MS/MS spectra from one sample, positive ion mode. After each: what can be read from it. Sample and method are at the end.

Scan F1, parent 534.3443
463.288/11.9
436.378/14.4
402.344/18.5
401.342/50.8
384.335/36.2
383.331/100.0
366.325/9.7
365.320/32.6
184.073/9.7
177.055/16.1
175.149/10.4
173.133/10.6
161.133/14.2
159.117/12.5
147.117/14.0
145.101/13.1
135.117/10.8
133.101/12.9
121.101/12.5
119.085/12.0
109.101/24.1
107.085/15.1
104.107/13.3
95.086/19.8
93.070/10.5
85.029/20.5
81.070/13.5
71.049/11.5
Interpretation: Ion C27H52NO7S+, likely [M+NH4]+ of C27H48O7S; structure open. A better scan would help confirm this. Confidence 0.86. Elutes at 4.6 min.
Fragment ions: m/z 71.049 C4H7O+; m/z 81.070 C6H9+; m/z 85.029 C4H5O2+; m/z 93.070 C7H9+; m/z 95.086 C7H11+; m/z 107.085 C8H11+; m/z 109.101 C8H13+; m/z 119.085 C9H11+; m/z 135.117 C10H15+; m/z 145.101 C11H13+; m/z 147.117 C11H15+; m/z 159.117 C12H15+; m/z 161.133 C12H17+; m/z 173.133 C13H17+; m/z 175.149 C13H19+; m/z 177.055 C10H9O3+; m/z 436.378 C27H50NO3+ (loss of H2O4S); m/z 463.288 C27H43O4S+ (loss of H9NO3)

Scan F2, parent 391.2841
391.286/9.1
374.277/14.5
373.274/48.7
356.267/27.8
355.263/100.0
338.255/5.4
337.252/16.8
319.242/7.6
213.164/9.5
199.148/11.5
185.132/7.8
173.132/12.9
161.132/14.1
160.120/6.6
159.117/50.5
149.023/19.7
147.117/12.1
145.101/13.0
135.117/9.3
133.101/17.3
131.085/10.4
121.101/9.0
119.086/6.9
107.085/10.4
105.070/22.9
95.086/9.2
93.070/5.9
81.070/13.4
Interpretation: [M+H-H2O]+ of C24H40O5; probably cholic acid, CC(CCC(=O)O)C1CCC2C3C(O)CC4CC(O)CCC4(C)C3CC(O)C12C or a near isomer. Class: Steroids and steroid derivatives. Confidence 0.74. Elutes at 4.6 min.
Fragment ions: m/z 81.070 C6H9+; m/z 93.070 C7H9+; m/z 95.086 C7H11+; m/z 105.070 C8H9+; m/z 107.085 C8H11+; m/z 119.086 C9H11+; m/z 131.085 C10H11+; m/z 135.117 C10H15+; m/z 145.101 C11H13+; m/z 147.117 C11H15+; m/z 149.023 C8H5O3+; m/z 159.117 C12H15+; m/z 161.132 C12H17+; m/z 173.132 C13H17+; m/z 185.132 C14H17+; m/z 199.148 C15H19+; m/z 213.164 C16H21+; m/z 319.242 C24H31+ (loss of H8O4); m/z 337.252 C24H33O+ (loss of 3 H2O); m/z 355.263 C24H35O2+ (loss of 2 H2O); m/z 373.274 C24H37O3+ (loss of H2O); m/z 391.286 precursor
Ranked candidates: cholic acid, CC(CCC(=O)O)C1CCC2C3C(O)CC4CC(O)CCC4(C)C3CC(O)C12C as [M+H-H2O]+: 0.35; CC(CCC(=O)O)C1CCC2C3CCC4CC(O)CCC4(C)C34OC4CC12C as [M+H]+: 0.04; 3beta-Hydroxy-11-oxo-5beta-cholan-24-oic Acid, CC(CCC(=O)O)C1CCC2C3CCC4CC(O)CCC4(C)C3C(=O)CC12C as [M+H]+: 0.04; CC(CCC(=O)O)C1CCC2C3C(O)CC4CC(O)CCC4(C)C3C(O)CC12C as [M+H-H2O]+: 0.04; 3alpha,12alpha,15alpha-Trihydroxy-5beta-cholan-24-oic Acid, CC(CCC(=O)O)C1CC(O)C2C3CCC4CC(O)CCC4(C)C3CC(O)C12C as [M+H-H2O]+: 0.04; not listed: 0.49

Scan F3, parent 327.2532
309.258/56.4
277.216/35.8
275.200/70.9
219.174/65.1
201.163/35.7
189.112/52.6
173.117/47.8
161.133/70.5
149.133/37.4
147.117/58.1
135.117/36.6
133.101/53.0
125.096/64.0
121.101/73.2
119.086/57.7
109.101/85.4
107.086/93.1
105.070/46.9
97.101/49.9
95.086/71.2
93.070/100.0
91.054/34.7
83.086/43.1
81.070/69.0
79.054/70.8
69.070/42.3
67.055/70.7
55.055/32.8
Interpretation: Ion C19H35O4+, likely [M+H]+ of C19H34O4; structure open. Confidence 0.82. Elutes at 4.6 min.
Fragment ions: m/z 55.055 C4H7+; m/z 67.055 C5H7+; m/z 69.070 C5H9+; m/z 79.054 C6H7+; m/z 81.070 C6H9+; m/z 83.086 C6H11+; m/z 91.054 C7H7+; m/z 93.070 C7H9+; m/z 95.086 C7H11+; m/z 97.101 C7H13+; m/z 105.070 C8H9+; m/z 107.086 C8H11+; m/z 109.101 C8H13+; m/z 119.086 C9H11+; m/z 125.096 C8H13O+; m/z 135.117 C10H15+; m/z 147.117 C11H15+; m/z 149.133 C11H17+; m/z 161.133 C12H17+; m/z 173.117 C9H17O3+; m/z 189.112 C9H17O4+; m/z 275.200 C18H27O2+ (loss of CH8O2); m/z 277.216 C18H29O2+ (loss of CH6O2)

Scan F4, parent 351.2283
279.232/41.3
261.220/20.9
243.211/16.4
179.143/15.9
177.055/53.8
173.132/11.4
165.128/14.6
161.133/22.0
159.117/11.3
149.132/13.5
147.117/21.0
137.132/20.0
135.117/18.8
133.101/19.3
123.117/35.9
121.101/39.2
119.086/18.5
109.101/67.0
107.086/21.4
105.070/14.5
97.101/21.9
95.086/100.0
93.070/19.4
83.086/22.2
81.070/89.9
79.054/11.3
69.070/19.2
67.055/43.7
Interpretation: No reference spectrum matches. Tentative formulas, best first: C19H31N2O4+ 0.67. If right, neutral C19H30N2O4, [M+H]+. Under C19H31N2O4+: main product ions: 279.232 C18H31O2+, 261.220 C18H29O+, 243.211 C18H27+, 179.143 C12H19O+, 177.055 C10H9O3+, 173.132 C13H17+, 165.128 C11H17O+, 161.133 C12H17+, 159.117 C12H15+, 149.132 C11H17+, 147.117 C11H15+, 137.132 C10H17+, 135.117 C10H15+, 123.117 C9H15+, 119.086 C9H11+, 109.101 C8H13+, 107.086 C8H11+, 105.070 C8H9+, 97.101 C7H13+, 95.086 C7H11+, 93.070 C7H9+, 83.086 C6H11+, 81.070 C6H9+, 79.054 C6H7+, 69.070 C5H9+, 67.055 C5H7+. Elutes at 4.7 min.

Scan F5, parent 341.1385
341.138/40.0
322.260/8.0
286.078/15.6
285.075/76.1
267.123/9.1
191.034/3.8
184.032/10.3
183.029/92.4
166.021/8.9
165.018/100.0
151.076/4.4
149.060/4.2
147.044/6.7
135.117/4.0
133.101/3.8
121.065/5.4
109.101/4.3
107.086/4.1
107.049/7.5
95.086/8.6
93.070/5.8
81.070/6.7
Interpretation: [M+H]+ of C20H20O5; probably 6-Prenylnaringenin, CC(C)=CCc1c(O)cc2c(c1O)C(=O)CC(c1ccc(O)cc1)O2 or a near isomer. Class: Flavonoids. Confidence 0.88. Elutes at 4.7 min.
Fragment ions: m/z 81.070 C6H9+; m/z 93.070 C7H9+; m/z 95.086 C7H11+; m/z 107.049 C7H7O+; m/z 107.086 C8H11+; m/z 109.101 C8H13+; m/z 121.065 C8H9O+; m/z 135.117 C10H15+; m/z 147.044 C9H7O2+; m/z 149.060 C9H9O2+; m/z 151.076 C9H11O2+; m/z 165.018 C8H5O4+; m/z 183.029 C8H7O5+; m/z 285.075 C16H13O5+ (loss of C4H8); m/z 341.138 precursor
Ranked candidates for C20H20O5 [M+H]+: 8-Prenylnaringenin, CC(C)=CCc1c(O)cc(O)c2c1OC(c1ccc(O)cc1)CC2=O: 0.30; 6-Prenylnaringenin, CC(C)=CCc1c(O)cc2c(c1O)C(=O)CC(c1ccc(O)cc1)O2: 0.21; not listed: 0.49

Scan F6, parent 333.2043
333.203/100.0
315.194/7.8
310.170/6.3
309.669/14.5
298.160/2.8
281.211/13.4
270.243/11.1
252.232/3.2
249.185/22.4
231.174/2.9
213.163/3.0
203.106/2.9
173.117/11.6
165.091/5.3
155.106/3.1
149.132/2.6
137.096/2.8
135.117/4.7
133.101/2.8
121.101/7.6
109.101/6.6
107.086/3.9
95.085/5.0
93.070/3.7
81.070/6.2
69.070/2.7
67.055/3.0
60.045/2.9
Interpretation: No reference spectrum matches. No formula scored well. Losses from the precursor: H2O to 315.194. Small ions: 149.132 C11H17+, 135.117 C10H15+, 109.101 C8H13+, 107.086 C8H11+, 95.085 C7H11+, 93.070 C7H9+, 81.070 C6H9+, 69.070 C5H9+, 67.055 C5H7+, 60.045 C2H6NO+. Elutes at 4.6 min.

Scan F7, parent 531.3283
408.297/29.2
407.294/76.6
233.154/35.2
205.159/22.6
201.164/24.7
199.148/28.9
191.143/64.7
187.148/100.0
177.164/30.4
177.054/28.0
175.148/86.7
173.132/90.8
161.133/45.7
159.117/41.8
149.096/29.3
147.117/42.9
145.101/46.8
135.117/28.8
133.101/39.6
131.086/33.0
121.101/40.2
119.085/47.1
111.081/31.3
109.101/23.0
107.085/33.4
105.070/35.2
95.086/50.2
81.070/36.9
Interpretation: Best ion formula, uncertain: C24H52O10P+. This ion alone may not settle the call. Confidence 0.67. Elutes at 4.6 min.
Fragment ions: m/z 81.070 C6H9+; m/z 95.086 C7H11+; m/z 105.070 C8H9+; m/z 107.085 C8H11+; m/z 109.101 C8H13+; m/z 111.081 C7H11O+; m/z 119.085 C9H11+; m/z 131.086 C10H11+; m/z 135.117 C10H15+; m/z 145.101 C11H13+; m/z 147.117 C11H15+; m/z 149.096 C10H13O+; m/z 159.117 C12H15+; m/z 161.133 C12H17+; m/z 173.132 C13H17+; m/z 175.148 C13H19+; m/z 177.054 C10H9O3+; m/z 177.164 C13H21+; m/z 187.148 C14H19+; m/z 191.143 C13H19O+; m/z 199.148 C15H19+; m/z 201.164 C15H21+; m/z 205.159 C14H21O+; m/z 233.154 C15H21O2+; m/z 407.294 C21H44O5P+

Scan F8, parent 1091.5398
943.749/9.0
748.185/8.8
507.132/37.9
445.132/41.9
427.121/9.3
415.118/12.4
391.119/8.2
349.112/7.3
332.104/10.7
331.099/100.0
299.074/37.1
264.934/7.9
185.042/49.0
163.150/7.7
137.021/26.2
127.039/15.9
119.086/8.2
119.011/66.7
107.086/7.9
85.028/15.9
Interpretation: [M+Na]+ of C54H84O21; probably Soyasaponin bg, CC1=C(O)C(=O)CC(OC2CC(C)(C)CC3C4=CCC5C6(C)CCC(OC7OC(C(=O)O)C(O)C(O)C7OC7OC(CO)C(O)C(O)C7OC7OC(C)C(O)C(O)C7O)C(C)(CO)C6CCC5(C)C4(C)CCC23C)O1 or a near isomer. Class: Prenol lipids. Confidence 0.85. Elutes at 4.6 min.
Fragment ions: m/z 85.028 C4H5O2+; m/z 107.086 C8H11+; m/z 119.011 C5H4NaO2+; m/z 119.086 C9H11+; m/z 127.039 C6H7O3+; m/z 137.021 C5H6NaO3+; m/z 185.042 C6H10NaO5+; m/z 299.074 C11H16NaO8+; m/z 331.099 C12H20NaO9+; m/z 415.118 C25H19O6+
Ranked candidates for C54H84O21 [M+Na]+: Soyasaponin bg, CC1=C(O)C(=O)CC(OC2CC(C)(C)CC3C4=CCC5C6(C)CCC(OC7OC(C(=O)O)C(O)C(O)C7OC7OC(CO)C(O)C(O)C7OC7OC(C)C(O)C(O)C7O)C(C)(CO)C6CCC5(C)C4(C)CCC23C)O1: 0.46; not listed: 0.54

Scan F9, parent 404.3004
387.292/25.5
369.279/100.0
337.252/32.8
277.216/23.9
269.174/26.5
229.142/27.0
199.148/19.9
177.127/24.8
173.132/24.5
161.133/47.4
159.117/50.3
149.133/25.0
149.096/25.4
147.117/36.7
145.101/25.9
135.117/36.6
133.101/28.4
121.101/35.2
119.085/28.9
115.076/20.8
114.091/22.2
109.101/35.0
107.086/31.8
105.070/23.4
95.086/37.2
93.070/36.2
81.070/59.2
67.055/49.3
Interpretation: The ion is C21H42NO6+. A better scan would help confirm this. Confidence 0.96. Elutes at 4.6 min.
Fragment ions: m/z 67.055 C5H7+; m/z 81.070 C6H9+; m/z 93.070 C7H9+; m/z 95.086 C7H11+; m/z 105.070 C8H9+; m/z 107.086 C8H11+; m/z 109.101 C8H13+; m/z 115.076 C6H11O2+; m/z 119.085 C9H11+; m/z 135.117 C10H15+; m/z 145.101 C11H13+; m/z 147.117 C11H15+; m/z 149.096 C10H13O+; m/z 149.133 C11H17+; m/z 159.117 C12H15+; m/z 161.133 C12H17+; m/z 173.132 C13H17+; m/z 177.127 C12H17O+; m/z 199.148 C15H19+; m/z 229.142 C12H21O4+; m/z 277.216 C18H29O2+

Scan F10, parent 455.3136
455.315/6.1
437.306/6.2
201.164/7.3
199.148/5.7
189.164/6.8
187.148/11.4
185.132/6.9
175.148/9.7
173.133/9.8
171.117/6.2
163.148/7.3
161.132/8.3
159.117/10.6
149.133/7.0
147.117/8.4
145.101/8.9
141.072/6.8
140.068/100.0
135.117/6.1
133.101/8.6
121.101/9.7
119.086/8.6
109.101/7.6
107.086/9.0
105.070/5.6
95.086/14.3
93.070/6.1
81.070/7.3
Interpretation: The ion is C29H43O4+. Much of the strong signal is not assigned to this ion. Elutes at 4.7 min.

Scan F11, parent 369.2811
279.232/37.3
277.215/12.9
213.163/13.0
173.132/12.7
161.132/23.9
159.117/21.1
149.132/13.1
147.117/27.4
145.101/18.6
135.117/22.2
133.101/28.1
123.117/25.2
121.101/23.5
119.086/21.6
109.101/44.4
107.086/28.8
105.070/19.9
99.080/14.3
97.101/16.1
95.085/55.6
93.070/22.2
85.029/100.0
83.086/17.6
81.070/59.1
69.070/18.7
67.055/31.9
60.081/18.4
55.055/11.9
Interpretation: Best ion formula, uncertain: C25H37O2+. A better scan would help confirm this. Confidence 0.75. Elutes at 4.7 min.
Fragment ions: m/z 55.055 C4H7+; m/z 67.055 C5H7+; m/z 69.070 C5H9+; m/z 81.070 C6H9+; m/z 83.086 C6H11+; m/z 85.029 C4H5O2+; m/z 93.070 C7H9+; m/z 95.085 C7H11+; m/z 97.101 C7H13+; m/z 99.080 C6H11O+; m/z 105.070 C8H9+; m/z 107.086 C8H11+; m/z 109.101 C8H13+; m/z 119.086 C9H11+; m/z 123.117 C9H15+; m/z 135.117 C10H15+; m/z 145.101 C11H13+; m/z 147.117 C11H15+; m/z 149.132 C11H17+; m/z 159.117 C12H15+; m/z 161.132 C12H17+; m/z 173.132 C13H17+; m/z 213.163 C16H21+; m/z 277.215 C18H29O2+ (loss of C7H8); m/z 279.232 C18H31O2+ (loss of C7H6)

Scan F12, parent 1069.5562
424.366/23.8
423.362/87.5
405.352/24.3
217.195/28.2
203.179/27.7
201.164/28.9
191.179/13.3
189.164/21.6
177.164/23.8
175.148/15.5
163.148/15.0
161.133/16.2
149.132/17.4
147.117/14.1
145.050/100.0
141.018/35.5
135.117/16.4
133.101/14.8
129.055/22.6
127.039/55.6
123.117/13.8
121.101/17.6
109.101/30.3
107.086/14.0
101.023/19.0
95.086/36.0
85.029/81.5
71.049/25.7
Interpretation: [M+H]+ of C54H84O21; probably Soyasaponin bg, CC1=C(O)C(=O)CC(OC2CC(C)(C)CC3C4=CCC5C6(C)CCC(OC7OC(C(=O)O)C(O)C(O)C7OC7OC(CO)C(O)C(O)C7OC7OC(C)C(O)C(O)C7O)C(C)(CO)C6CCC5(C)C4(C)CCC23C)O1 or a near isomer. Confidence 0.89. Elutes at 4.6 min.
Fragment ions: m/z 71.049 C4H7O+; m/z 85.029 C4H5O2+; m/z 95.086 C7H11+; m/z 101.023 C4H5O3+; m/z 107.086 C8H11+; m/z 109.101 C8H13+; m/z 123.117 C9H15+; m/z 127.039 C6H7O3+; m/z 129.055 C6H9O3+; m/z 135.117 C10H15+; m/z 141.018 C6H5O4+; m/z 145.050 C6H9O4+; m/z 147.117 C11H15+; m/z 149.132 C11H17+; m/z 161.133 C12H17+; m/z 163.148 C12H19+; m/z 175.148 C13H19+; m/z 177.164 C13H21+; m/z 189.164 C14H21+; m/z 191.179 C14H23+; m/z 201.164 C15H21+; m/z 203.179 C15H23+; m/z 217.195 C16H25+; m/z 405.352 C30H45+; m/z 423.362 C30H47O+
Ranked candidates: Soyasaponin bg, CC1=C(O)C(=O)CC(OC2CC(C)(C)CC3C4=CCC5C6(C)CCC(OC7OC(C(=O)O)C(O)C(O)C7OC7OC(CO)C(O)C(O)C7OC7OC(C)C(O)C(O)C7O)C(C)(CO)C6CCC5(C)C4(C)CCC23C)O1 as [M+H]+: 0.21; Primulic acid, CC1OC(OC2C(OC3CCC4(C)C(CCC5(C)C4CC=C4C6CC(C)(C)CCC6(CO)C(O)CC45C)C3(C)C)OC(C(=O)O)C(OC3OC(COC4OC(CO)C(O)C(O)C4O)C(O)C(O)C3O)C2O)C(O)C(O)C1O as [M+H-2H2O]+: 0.03; not listed: 0.76

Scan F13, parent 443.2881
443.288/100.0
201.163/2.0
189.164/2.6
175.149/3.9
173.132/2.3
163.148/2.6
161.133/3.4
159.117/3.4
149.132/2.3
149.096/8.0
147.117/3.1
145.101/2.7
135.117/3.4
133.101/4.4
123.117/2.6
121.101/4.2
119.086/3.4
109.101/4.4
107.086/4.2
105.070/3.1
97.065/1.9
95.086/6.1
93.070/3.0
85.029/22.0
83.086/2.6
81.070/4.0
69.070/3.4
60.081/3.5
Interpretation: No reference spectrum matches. Tentative formulas, best first: C26H39N2O4+ 0.09. Small ions: 173.132 C13H17+, 163.148 C12H19+, 161.133 C12H17+, 159.117 C12H15+, 149.132 C11H17+, 149.096 C10H13O+, 147.117 C11H15+, 145.101 C11H13+, 135.117 C10H15+, 123.117 C9H15+, 119.086 C9H11+, 109.101 C8H13+, 107.086 C8H11+, 105.070 C8H9+, 95.086 C7H11+, 93.070 C7H9+, 85.029 C4H5O2+, 83.086 C6H11+, 81.070 C6H9+, 69.070 C5H9+, 60.081 C3H10N+. Possible markers: 85.029 (the acylcarnitine marker). Elutes at 4.7 min.

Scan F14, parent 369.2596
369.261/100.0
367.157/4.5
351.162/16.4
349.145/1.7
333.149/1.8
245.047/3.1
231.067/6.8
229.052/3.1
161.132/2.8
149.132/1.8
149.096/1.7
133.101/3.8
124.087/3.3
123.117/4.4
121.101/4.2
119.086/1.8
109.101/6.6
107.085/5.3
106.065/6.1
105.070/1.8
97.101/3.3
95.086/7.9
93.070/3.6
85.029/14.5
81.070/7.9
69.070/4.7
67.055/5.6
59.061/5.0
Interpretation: Best ion formula, uncertain: C19H38NaO5+. A better scan would help confirm this. Confidence 0.73. Elutes at 4.7 min.
Fragment ions: m/z 67.055 C5H7+; m/z 69.070 C5H9+; m/z 81.070 C6H9+; m/z 85.029 C4H5O2+; m/z 93.070 C7H9+; m/z 95.086 C7H11+; m/z 97.101 C7H13+; m/z 105.070 C8H9+; m/z 107.085 C8H11+; m/z 109.101 C8H13+; m/z 119.086 C9H11+; m/z 123.117 C9H15+; m/z 149.096 C10H13O+; m/z 149.132 C11H17+; m/z 161.132 C12H17+; m/z 369.261 precursor

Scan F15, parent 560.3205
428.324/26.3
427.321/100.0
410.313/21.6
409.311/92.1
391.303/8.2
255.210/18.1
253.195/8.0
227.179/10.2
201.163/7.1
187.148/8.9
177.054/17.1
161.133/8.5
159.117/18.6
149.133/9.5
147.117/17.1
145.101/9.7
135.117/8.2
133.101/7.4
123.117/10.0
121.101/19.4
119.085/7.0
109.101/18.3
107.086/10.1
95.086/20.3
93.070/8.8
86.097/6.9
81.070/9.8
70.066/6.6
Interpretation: Ion C28H50NO8S+, likely [M+NH4]+ of C28H46O8S; structure open. Elutes at 4.6 min.

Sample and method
Source: Mus musculus
MS platform: Q Exactive
Preparation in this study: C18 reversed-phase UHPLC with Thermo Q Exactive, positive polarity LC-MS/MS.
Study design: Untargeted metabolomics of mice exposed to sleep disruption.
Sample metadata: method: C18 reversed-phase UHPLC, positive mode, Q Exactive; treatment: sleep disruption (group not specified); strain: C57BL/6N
Project: ONR MouseStudy
Tags: Sleep disruption
Accession: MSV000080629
